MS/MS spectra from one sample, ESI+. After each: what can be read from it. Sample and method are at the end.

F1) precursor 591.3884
105.069	234 = C8H9+,
107.085	1000 = C8H11+,
109.102	255 = C8H13+,
119.084	150 = C9H11+,
121.101	235 = C9H13+,
125.095	217 = C8H13O+,
131.085	156 = C10H11+,
133.100	350 = C10H13+,
135.118	793,
139.110	132,
143.105	187 = C8H15O2+,
145.102	363 = C11H13+,
147.116	194 = C11H15+,
149.093	123,
151.110	207 = C10H15O+,
153.093	163,
155.071	184,
155.105	314 = C9H15O2+,
161.094	501,
161.131	264 = C12H17+,
163.110	152 = C11H15O+,
171.114	176,
173.132	121 = C13H17+,
175.145	407,
187.148	211 = C14H19+,
199.149	219 = C15H19+,
201.163	140 = C15H21+,
205.158	230 = C14H21O+,
206.101	122,
217.160	182 = C15H21O+,
219.171	139,
223.167	107 = C14H23O2+,
267.061	161,
290.179	107,
505.002	153,
515.103	131
Interpretation: Ion formula probably C34H55O8+. It comes off at 10.4 min.

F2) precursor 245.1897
103.053	172 = C8H7+,
105.070	1000 = C8H9+,
107.085	75 = C8H11+,
109.062	197,
115.053	316 = C9H7+,
115.913	268,
117.070	184 = C9H9+,
119.084	536 = C9H11+,
128.060	236,
129.068	343,
130.077	446,
131.085	386 = C10H11+,
133.065	157 = C9H9O+,
141.070	193,
142.077	120,
143.085	360 = C11H11+,
145.099	452,
159.091	345,
161.138	126,
171.114	183,
184.128	286
Interpretation: C17H25O+; most likely C17H24O as [M+H]+. No structure assigned. It comes off at 10.5 min.

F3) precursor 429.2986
103.056	126,
105.069	355 = C8H9+,
107.085	1000 = C8H11+,
109.064	368 = C7H9O+,
109.101	268 = C8H13+,
111.081	96 = C7H11O+,
119.084	730 = C9H11+,
120.048	167,
121.099	195 = C9H13+,
123.078	169,
131.086	407 = C10H11+,
133.101	328 = C10H13+,
135.080	151 = C9H11O+,
135.118	168,
147.116	382 = C11H15+,
149.094	118,
151.075	136 = C9H11O2+,
155.087	91,
157.100	241 = C12H13+,
158.111	209,
161.130	330,
166.127	86,
167.086	88 = C13H11+,
169.103	141,
171.117	86 = C13H15+,
185.133	112 = C14H17+,
197.132	103 = C15H17+,
199.109	124,
204.112	131,
209.095	143 = C15H13O+,
216.096	193,
217.124	181,
253.095	104,
309.217	103,
386.079	88,
411.049	133
Interpretation: Ion formula probably C27H41O4+. It comes off at 10.4 min.

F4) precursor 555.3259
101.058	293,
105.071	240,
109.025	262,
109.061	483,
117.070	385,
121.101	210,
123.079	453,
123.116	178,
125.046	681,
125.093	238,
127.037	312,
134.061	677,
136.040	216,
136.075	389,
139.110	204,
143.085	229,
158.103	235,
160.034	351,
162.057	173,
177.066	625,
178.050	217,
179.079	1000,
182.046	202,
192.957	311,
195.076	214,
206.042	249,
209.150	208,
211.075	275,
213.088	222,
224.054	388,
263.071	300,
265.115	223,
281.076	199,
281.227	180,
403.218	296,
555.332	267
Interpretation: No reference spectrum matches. Formula: undetermined. Fragments with one fitting formula: 123.116 C9H15+, 117.070 C9H9+. It comes off at 10.5 min.

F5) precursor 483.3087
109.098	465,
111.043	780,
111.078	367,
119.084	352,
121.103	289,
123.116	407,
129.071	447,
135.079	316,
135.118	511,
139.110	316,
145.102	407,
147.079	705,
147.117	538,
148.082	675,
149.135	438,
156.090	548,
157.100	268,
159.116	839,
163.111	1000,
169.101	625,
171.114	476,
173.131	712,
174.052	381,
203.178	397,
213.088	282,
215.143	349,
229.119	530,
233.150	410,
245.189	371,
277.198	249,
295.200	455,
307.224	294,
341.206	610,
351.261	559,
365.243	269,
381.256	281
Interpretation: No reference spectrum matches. Formula: undetermined. Fragments with one fitting formula: 169.101 C13H13+, 159.116 C12H15+, 157.100 C12H13+, 147.117 C11H15+, 145.102 C11H13+, 123.116 C9H15+. It comes off at 10.4 min.

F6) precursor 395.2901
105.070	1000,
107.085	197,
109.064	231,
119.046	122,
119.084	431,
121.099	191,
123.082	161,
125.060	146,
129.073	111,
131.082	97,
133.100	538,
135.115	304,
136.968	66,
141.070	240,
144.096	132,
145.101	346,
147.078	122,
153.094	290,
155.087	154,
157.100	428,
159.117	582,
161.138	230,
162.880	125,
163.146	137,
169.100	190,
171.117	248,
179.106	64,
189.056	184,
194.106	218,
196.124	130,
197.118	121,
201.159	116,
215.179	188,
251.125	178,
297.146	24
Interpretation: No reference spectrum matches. Candidate ion formulas, none certain: C22H39N2O4+ (78% of fragment height). The first would be C22H38N2O4 as [M+H]+. Assuming C22H39N2O4+: fragment formulas: 251.125 C14H19O4+, 215.179 C16H23+, 201.159 C10H21N2O2+, 197.118 C11H17O3+, 179.106 C11H15O2+, 171.117 C13H15+, 169.100 C13H13+, 159.117 C12H15+, 157.100 C12H13+, 145.101 C11H13+, 141.070 C11H9+, 133.100 C10H13+, 131.082 C5H11N2O2+, 125.060 C7H9O2+, 121.099 C9H13+, 119.084 C9H11+, 109.064 C7H9O+, 107.085 C8H11+, 105.070 C8H9+. It comes off at 10.4 min.

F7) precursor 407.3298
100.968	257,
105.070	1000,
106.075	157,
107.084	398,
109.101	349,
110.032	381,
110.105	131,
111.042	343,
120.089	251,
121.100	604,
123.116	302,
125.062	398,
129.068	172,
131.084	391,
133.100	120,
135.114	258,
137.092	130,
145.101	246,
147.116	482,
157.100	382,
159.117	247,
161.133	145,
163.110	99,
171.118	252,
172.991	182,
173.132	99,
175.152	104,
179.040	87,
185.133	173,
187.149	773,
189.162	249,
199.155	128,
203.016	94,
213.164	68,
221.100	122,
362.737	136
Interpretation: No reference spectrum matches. Formula: undetermined. Fragments with one fitting formula: 173.132 C13H17+, 161.133 C12H17+, 159.117 C12H15+, 145.101 C11H13+, 133.100 C10H13+, 123.116 C9H15+, 109.101 C8H13+, 105.070 C8H9+. It comes off at 10.4 min.

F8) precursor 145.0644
102.047	169,
103.052	61,
105.069	34,
115.054	1000 = C9H7+ loss of CH2O,
116.059	40,
127.053	219 = C10H7+ loss of H2O,
128.061	144,
129.067	90
Interpretation: C10H9O+; most likely C10H8O as [M+H]+. No structure assigned. It comes off at 10.5 min.

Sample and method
Species: Oldenlandia diffusa
Mass spectrometer: 6545 Q-TOF LC/MS
Preparation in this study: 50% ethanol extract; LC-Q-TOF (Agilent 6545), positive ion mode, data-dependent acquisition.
Extract: 50% ethanol
Material: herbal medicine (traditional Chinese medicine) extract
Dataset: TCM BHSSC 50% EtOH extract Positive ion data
